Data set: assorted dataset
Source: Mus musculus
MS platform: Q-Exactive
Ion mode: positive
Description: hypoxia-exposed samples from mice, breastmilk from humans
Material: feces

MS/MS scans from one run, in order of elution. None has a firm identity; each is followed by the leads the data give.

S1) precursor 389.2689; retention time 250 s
(81.0701,0.29) = C6H9+
(95.0856,0.37) = C7H11+
(133.1016,0.30) = C10H13+
(145.1016,0.44) = C11H13+
(147.1172,0.37) = C11H15+
(159.1169,0.54) = C12H15+
(309.2578,0.38) = C23H33+ (loss of CH4O4)
(335.2371,0.55) = C24H31O+ (loss of 3 H2O)
(353.2477,0.81) = C24H33O2+ (loss of 2 H2O)
(355.2633,1.00)
(371.2582,0.94) = C24H35O3+ (loss of H2O)
(372.2616,0.29)
(373.2740,0.41)
(389.2688,0.36) = precursor
Composition C24H37O4+; not identified further. Class: Steroids and steroid derivatives. Estimated probability 1.00.

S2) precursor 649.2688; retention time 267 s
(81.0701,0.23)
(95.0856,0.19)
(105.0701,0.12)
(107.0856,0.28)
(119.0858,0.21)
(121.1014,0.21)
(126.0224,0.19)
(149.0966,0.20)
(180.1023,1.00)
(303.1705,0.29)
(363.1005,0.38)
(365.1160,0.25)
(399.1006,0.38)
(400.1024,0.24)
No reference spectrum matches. No formula scored well. By mass alone: 149.0966 C10H13O+, 121.1014 C9H13+, 119.0858 C9H11+, 107.0856 C8H11+, 105.0701 C8H9+, 95.0856 C7H11+, 81.0701 C6H9+.

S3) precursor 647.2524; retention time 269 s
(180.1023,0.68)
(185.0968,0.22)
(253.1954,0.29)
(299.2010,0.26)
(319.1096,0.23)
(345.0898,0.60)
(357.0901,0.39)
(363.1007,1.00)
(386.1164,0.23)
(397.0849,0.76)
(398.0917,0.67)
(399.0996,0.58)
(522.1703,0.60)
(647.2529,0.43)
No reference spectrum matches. No formula scored well.

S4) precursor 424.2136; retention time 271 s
(81.0701,0.10) = C6H9+
(95.0857,0.09) = C7H11+
(119.0859,0.07) = C9H11+
(121.1016,0.08) = C9H13+
(126.0224,0.08) = C2H8NO3S+
(148.0043,1.00) = C2H7NNaO3S+
(149.0965,0.11) = C10H13O+
(335.2372,0.13)
(353.2481,0.29)
(354.2512,0.09)
(371.2585,0.25)
(372.2617,0.08)
(389.2689,0.08)
(424.2133,0.46) = precursor
C20H35NNaO5S+; most likely C20H35NO5S as [M+Na]+. No structure assigned. Estimated probability 0.90.

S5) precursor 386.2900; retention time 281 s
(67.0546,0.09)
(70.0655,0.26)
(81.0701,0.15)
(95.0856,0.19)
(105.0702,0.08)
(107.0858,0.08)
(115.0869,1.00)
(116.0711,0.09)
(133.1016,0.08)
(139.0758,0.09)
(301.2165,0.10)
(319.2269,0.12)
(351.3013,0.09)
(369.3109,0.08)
Tentative composition C21H40NO5+. Much of the strong signal is not assigned to this ion.

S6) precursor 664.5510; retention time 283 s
(60.0449,0.47) = C2H6NO+
(67.0546,0.04) = C5H7+
(69.0703,0.04)
(81.0701,0.07) = C6H9+
(83.0857,0.05) = C6H11+
(95.0857,0.08) = C7H11+
(97.1013,0.03)
(109.1015,0.05) = C8H13+
(226.2532,0.06) = C15H32N+
(238.2531,0.07) = C16H32N+
(256.2638,0.64) = C16H34NO+
(257.2672,0.12)
(274.2743,1.00) = C16H36NO2+
(275.2778,0.18)
Tentative composition C40H74NO6+. Estimated probability 0.50.

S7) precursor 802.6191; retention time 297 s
(135.1172,0.06) = C10H15+
(161.1325,0.05) = C12H17+
(175.1485,0.04) = C13H19+
(195.1386,0.05) = C12H19O2+
(215.1796,0.06) = C16H23+
(221.1537,0.05) = C14H21O2+
(243.2108,0.04)
(321.2578,0.04) = C24H33+
(339.2686,0.12) = C24H35O+
(357.2790,1.00) = C24H37O2+
(358.2823,0.26)
(375.2900,0.06) = C24H39O3+
(410.3268,0.04) = C24H44NO4+
(413.2663,0.17)
Likely ChenoDeoxyCholic acid, CC(CCC(=O)O)C1CCC2C3C(O)CC4CC(O)CCC4(C)C3CCC12C or a close isomer (C24H40O4, [2M+NH4]+). Class: Steroids and steroid derivatives. Another ion of the same compound would help confirm this. Estimated probability 0.79.

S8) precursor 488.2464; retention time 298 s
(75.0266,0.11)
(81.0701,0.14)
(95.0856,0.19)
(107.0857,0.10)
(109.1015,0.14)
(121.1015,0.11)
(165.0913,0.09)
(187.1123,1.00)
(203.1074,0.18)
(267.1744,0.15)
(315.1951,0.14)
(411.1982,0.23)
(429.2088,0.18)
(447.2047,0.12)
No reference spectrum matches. Tentative formulas, best first: C27H38NO5S+ (score 0.75, explains 88%). If C27H38NO5S+: assigned ions: 429.2088 C25H33O4S+, 411.1982 C25H31O3S+, 315.1951 C20H27O3+, 267.1744 C19H23O+, 203.1074 C13H15O2+, 187.1123 C13H15O+, 165.0913 C10H13O2+, 121.1015 C9H13+, 109.1015 C8H13+, 107.0857 C8H11+, 95.0856 C7H11+, 81.0701 C6H9+, 75.0266 C3H7S+.

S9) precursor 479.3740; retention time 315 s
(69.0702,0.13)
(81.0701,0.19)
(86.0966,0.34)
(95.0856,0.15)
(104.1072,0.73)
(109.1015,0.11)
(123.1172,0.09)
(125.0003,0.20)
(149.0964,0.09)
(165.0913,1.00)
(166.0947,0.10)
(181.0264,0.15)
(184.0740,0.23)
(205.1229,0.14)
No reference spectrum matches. No formula scored well. By mass alone: 149.0964 C10H13O+, 123.1172 C9H15+, 109.1015 C8H13+, 104.1072 C5H14NO+, 95.0856 C7H11+, 86.0966 C5H12N+, 81.0701 C6H9+, 69.0702 C5H9+.

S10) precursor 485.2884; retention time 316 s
(57.0704,0.20) = C4H9+
(69.0703,0.05) = C5H9+
(71.0859,0.18) = C5H11+
(81.0701,0.10) = C6H9+
(83.0857,0.07) = C6H11+
(85.1014,0.11) = C6H13+
(89.0598,0.07) = C4H9O2+
(95.0856,0.16) = C7H11+
(98.9843,0.09) = H4O4P+
(109.1015,0.09) = C8H13+
(155.0107,0.16) = C3H8O5P+
(187.1124,0.06) = C13H15O+
(313.2740,1.00) = C19H37O3+
(314.2774,0.23)
Tentatively the lipid LPG 16:0 (C22H45O9P, [M+H]+). Estimated probability 0.65.

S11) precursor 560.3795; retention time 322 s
(57.0704,0.14) = C4H9+
(71.0858,0.29) = C5H11+
(85.1013,0.16) = C6H13+
(87.0442,0.59) = C4H7O2+
(89.0598,0.19) = C4H9O2+
(103.0391,1.00) = C4H7O3+
(121.0651,0.20) = C8H9O+
(131.0707,0.32) = C6H11O3+
(133.0864,0.13) = C6H13O3+
(147.0656,0.10) = C6H11O4+
(165.0912,0.15) = C10H13O2+
(175.0969,0.15) = C8H15O4+
(247.2058,0.10) = C17H27O+
(291.2320,0.14) = C19H31O2+
Tentatively CCCCCCCCCc1ccc(OCCOCCOCCOCCOCCOCCOCC(=O)O)cc1 or a related isomer (C29H50O9, [M+NH4]+). Estimated probability 0.52.
Structure candidates for C29H50O9 [M+NH4]+, most likely first: 0.36 CCCCCCCCCc1ccc(OCCOCCOCCOCCOCCOCCOCC(=O)O)cc1; 0.08 CCC(C)CCC(CC)c1ccc(OCCOCCOCCOCCOCCOCCOCC(=O)O)cc1; 0.56 other

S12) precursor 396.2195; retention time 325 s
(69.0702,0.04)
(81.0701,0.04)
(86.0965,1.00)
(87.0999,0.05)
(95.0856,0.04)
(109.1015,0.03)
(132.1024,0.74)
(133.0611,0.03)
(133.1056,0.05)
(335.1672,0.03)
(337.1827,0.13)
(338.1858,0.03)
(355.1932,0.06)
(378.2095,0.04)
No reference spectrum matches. Tentative formulas, best first: C21H34NO4S+ (score 0.87, explains 83%). If right, neutral C21H33NO4S, [M+H]+. If C21H34NO4S+: fragments: 378.2095 C21H32NO3S+, 355.1932 C19H31O4S+, 337.1827 C19H29O3S+, 132.1024 C6H14NO2+, 86.0965 C5H12N+, 81.0701 C6H9+, 69.0702 C5H9+.

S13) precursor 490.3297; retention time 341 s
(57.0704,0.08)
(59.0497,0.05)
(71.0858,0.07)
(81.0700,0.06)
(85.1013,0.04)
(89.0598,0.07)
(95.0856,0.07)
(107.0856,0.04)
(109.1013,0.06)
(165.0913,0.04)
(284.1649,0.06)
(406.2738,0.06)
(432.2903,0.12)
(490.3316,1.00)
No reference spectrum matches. No formula scored well. By mass alone: 109.1013 C8H13+, 107.0856 C8H11+, 95.0856 C7H11+, 89.0598 C4H9O2+, 85.1013 C6H13+, 81.0700 C6H9+, 71.0858 C5H11+, 59.0497 C3H7O+, 57.0704 C4H9+.

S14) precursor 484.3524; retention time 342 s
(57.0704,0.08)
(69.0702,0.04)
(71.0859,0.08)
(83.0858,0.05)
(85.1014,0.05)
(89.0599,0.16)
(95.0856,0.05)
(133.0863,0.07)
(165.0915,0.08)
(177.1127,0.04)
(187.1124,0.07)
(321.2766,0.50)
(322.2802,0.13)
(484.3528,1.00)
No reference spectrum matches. No formula scored well. By mass alone: 133.0863 C6H13O3+, 95.0856 C7H11+, 89.0599 C4H9O2+, 85.1014 C6H13+, 83.0858 C6H11+, 71.0859 C5H11+, 69.0702 C5H9+, 57.0704 C4H9+.

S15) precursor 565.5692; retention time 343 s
(71.0858,0.03)
(264.2688,0.31) = C18H34N+
(265.2722,0.21)
(281.2953,0.28) = C18H37N2+
(282.2794,1.00) = C18H36NO+
(283.2828,0.22)
(299.3059,0.19) = C18H39N2O+
(300.3091,0.04)
(309.3266,0.26) = C20H41N2+
(310.3108,0.90) = C20H40NO+
(311.3141,0.18)
(327.3371,0.17) = C20H43N2O+
(328.3404,0.04)
(565.5676,0.06) = precursor
Likely N-[2-(hexadecanoylamino)ethyl]octadecanamide, CCCCCCCCCCCCCCCCCC(=O)NCCNC(=O)CCCCCCCCCCCCCCC or a close isomer (C36H72N2O2, [M+H]+). Estimated probability 0.72.
Structure candidates for C36H72N2O2 [M+H]+, most likely first: 0.72 N-[2-(hexadecanoylamino)ethyl]octadecanamide, CCCCCCCCCCCCCCCCCC(=O)NCCNC(=O)CCCCCCCCCCCCCCC; 0.28 other

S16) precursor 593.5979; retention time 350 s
(57.0704,0.03)
(59.0496,0.03)
(71.0858,0.03)
(85.1012,0.02)
(213.1238,0.02)
(236.2373,0.05) = C16H30N+
(282.2796,0.02)
(309.3266,0.30) = C20H41N2+
(310.3108,1.00) = C20H40NO+
(311.3139,0.22)
(327.3371,0.21) = C20H43N2O+
(328.3405,0.05)
(593.5981,0.03) = precursor
Likely CCCCCCCCCCCCCCCCCC(=O)NCCNC(=O)CCCCCCCCCCCCCCCCC or a close isomer (C38H76N2O2, [M+H]+). Estimated probability 0.74.
Structure candidates for C38H76N2O2 [M+H]+, most likely first: 0.74 CCCCCCCCCCCCCCCCCC(=O)NCCNC(=O)CCCCCCCCCCCCCCCCC; 0.26 other

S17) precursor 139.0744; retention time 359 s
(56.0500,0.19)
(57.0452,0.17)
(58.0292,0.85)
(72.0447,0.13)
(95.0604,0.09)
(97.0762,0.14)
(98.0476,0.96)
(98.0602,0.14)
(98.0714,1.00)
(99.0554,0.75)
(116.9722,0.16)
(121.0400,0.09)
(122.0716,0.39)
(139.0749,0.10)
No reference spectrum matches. No formula scored well. By mass alone: 122.0716 C6H8N3+, 99.0554 C4H7N2O+, 98.0714 C4H8N3+, 98.0602 C5H8NO+, 97.0762 C5H9N2+, 95.0604 C5H7N2+, 72.0447 C3H6NO+.

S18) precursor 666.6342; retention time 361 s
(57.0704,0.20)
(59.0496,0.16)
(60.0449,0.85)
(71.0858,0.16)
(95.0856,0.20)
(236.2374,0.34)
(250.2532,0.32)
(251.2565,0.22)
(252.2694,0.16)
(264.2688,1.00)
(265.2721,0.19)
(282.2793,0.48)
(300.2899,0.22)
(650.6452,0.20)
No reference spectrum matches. No formula scored well. By mass alone: 95.0856 C7H11+, 71.0858 C5H11+, 60.0449 C2H6NO+, 59.0496 C3H7O+, 57.0704 C4H9+.

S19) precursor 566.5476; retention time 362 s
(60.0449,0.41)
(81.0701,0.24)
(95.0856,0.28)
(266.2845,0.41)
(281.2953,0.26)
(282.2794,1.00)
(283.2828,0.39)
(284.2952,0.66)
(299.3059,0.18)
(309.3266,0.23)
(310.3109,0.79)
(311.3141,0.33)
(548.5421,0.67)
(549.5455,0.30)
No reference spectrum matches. No formula scored well. By mass alone: 95.0856 C7H11+, 81.0701 C6H9+, 60.0449 C2H6NO+.

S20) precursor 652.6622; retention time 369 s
(57.0704,0.36) = C4H9+
(60.0449,1.00) = C2H6NO+
(67.0546,0.41) = C5H7+
(81.0701,0.61) = C6H9+
(83.0857,0.37) = C6H11+
(95.0856,0.70) = C7H11+
(256.2638,0.33) = C16H34NO+
(264.2690,0.80) = C18H34N+
(265.2722,0.49)
(266.2850,0.71) = C18H36N+
(284.2950,0.97) = C18H38NO+
(368.3891,0.54) = C24H50NO+
(634.6509,0.94) = C42H84NO2+ (loss of H2O)
(635.6545,0.50)
Tentatively the lipid Cer 42:0;O2 (C42H85NO3, [M+H]+). Estimated probability 0.55.

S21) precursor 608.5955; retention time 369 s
(82.0653,0.05) = C5H8N+
(95.0856,0.03)
(224.2375,0.10) = C15H30N+
(236.2374,1.00) = C16H30N+
(237.2408,0.17)
(240.2688,0.03)
(250.2530,0.20) = C17H32N+
(251.2565,0.04)
(254.2480,0.11) = C16H32NO+
(254.2843,0.03)
(264.2687,0.06) = C18H34N+
(268.3000,0.13) = C18H38N+
(282.2793,0.03)
(340.3575,0.04)
C39H78NO3+; most likely C39H77NO3 as [M+H]+. No structure assigned. Estimated probability 0.93.

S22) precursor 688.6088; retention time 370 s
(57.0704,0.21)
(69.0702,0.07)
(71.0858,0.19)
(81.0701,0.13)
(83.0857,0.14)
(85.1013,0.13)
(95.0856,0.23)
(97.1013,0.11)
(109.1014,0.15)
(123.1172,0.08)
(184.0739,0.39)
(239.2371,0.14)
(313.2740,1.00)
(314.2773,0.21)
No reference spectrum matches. No formula scored well. By mass alone: 123.1172 C9H15+, 109.1014 C8H13+, 97.1013 C7H13+, 95.0856 C7H11+, 85.1013 C6H13+, 83.0857 C6H11+, 81.0701 C6H9+, 71.0858 C5H11+, 69.0702 C5H9+, 57.0704 C4H9+.

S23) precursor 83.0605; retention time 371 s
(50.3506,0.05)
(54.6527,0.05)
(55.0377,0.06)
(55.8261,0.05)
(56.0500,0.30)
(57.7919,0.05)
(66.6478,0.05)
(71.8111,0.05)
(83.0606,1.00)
C4H7N2+; most likely C4H6N2 as [M+H]+. No structure assigned.

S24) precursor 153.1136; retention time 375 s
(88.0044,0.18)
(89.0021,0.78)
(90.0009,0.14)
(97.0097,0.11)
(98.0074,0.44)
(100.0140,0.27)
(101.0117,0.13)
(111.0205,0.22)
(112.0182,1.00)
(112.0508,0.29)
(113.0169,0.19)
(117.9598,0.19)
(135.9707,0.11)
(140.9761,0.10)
Tentative composition C7H13N4+. The call may need more than this one scan. Much of the strong signal is not assigned to this ion.

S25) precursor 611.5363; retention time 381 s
(57.0704,0.06) = C4H9+
(70.0655,0.45) = C4H8N+
(81.0701,0.07) = C6H9+
(83.0857,0.07) = C6H11+
(95.0856,0.07) = C7H11+
(115.0870,1.00) = C5H11N2O+
(116.0709,0.09) = C5H10NO2+
(116.0904,0.05)
(282.2794,0.10) = C18H36NO+
(310.3112,0.09) = C20H40NO+
(311.3138,0.05)
(351.3011,0.11) = C21H39N2O2+
(365.3169,0.05) = C22H41N2O2+
(369.3113,0.05) = C21H41N2O3+
Tentatively 5-amino-2-(9-tridecanoyloxyoctadecanoylamino)pentanoic acid, CCCCCCCCCCCCC(=O)OC(CCCCCCCCC)CCCCCCCC(=O)NC(CCCN)C(=O)O or a related isomer (C36H70N2O5, [M+H]+). Estimated probability 0.52.

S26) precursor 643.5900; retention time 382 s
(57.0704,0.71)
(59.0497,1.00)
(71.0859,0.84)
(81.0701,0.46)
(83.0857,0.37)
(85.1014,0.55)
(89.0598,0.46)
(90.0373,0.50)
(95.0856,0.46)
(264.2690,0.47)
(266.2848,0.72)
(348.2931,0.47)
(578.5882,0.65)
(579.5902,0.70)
Tentative composition C39H80NO3S+. What was isolated is the M+1 isotope of that ion. Estimated probability 0.61.

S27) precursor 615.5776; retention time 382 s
(57.0704,0.12) = C4H9+
(59.0496,0.17) = C3H7O+
(71.0859,0.11) = C5H11+
(81.0701,0.09) = C6H9+
(89.0598,0.09)
(95.0856,0.11) = C7H11+
(236.2372,0.08) = C16H30N+
(250.2535,0.12) = C17H32N+
(252.2689,0.09) = C17H34N+
(262.2534,0.14) = C18H32N+
(264.2688,0.61) = C18H34N+
(265.2720,0.10)
(292.3003,0.60) = C20H38N+
(615.5804,1.00) = precursor
Tentatively CCCCCCCCCCCCCCCCCC(=O)NCCNC(=O)CCCCCCCCCCCCCCCCC or a related isomer (C38H76N2O2, [M+Na]+). Another ion of the same compound would help confirm this. Estimated probability 0.63.

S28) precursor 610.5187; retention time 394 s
(70.0655,0.19) = C4H8N+
(81.0701,0.06) = C6H9+
(82.0653,0.05) = C5H8N+
(95.0856,0.05) = C7H11+
(115.0869,0.44)
(116.0710,0.04) = C5H10NO2+
(236.2375,0.09) = C16H30N+
(237.2408,0.07)
(252.2689,0.06) = C17H34N+
(264.2688,1.00) = C18H34N+
(265.2722,0.20)
(282.2794,0.17) = C18H36NO+
(310.3109,0.09) = C20H40NO+
(351.3009,0.06)
Tentative composition C40H68NO3+. Estimated probability 0.55.

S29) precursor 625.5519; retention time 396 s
(60.0449,0.10) = C2H6NO+
(61.0111,0.14)
(70.0655,0.48) = C4H8N+
(81.0701,0.15) = C6H9+
(83.0857,0.10) = C6H11+
(95.0856,0.15) = C7H11+
(109.1015,0.09) = C8H13+
(115.0869,1.00) = C5H11N2O+
(116.0709,0.10) = C5H10NO2+
(266.2845,0.22) = C18H36N+
(297.2614,0.12)
(310.3109,0.19) = C20H40NO+
(314.2878,0.27)
(365.3165,0.16) = C22H41N2O2+
Tentatively CCCCCCCCCCCCCCCCCC(=O)OC(CCCCCC)CCCCCCC(=O)NC(CCCN)C(=O)O or a related isomer (C37H72N2O5, [M+H]+). Estimated probability 0.52.
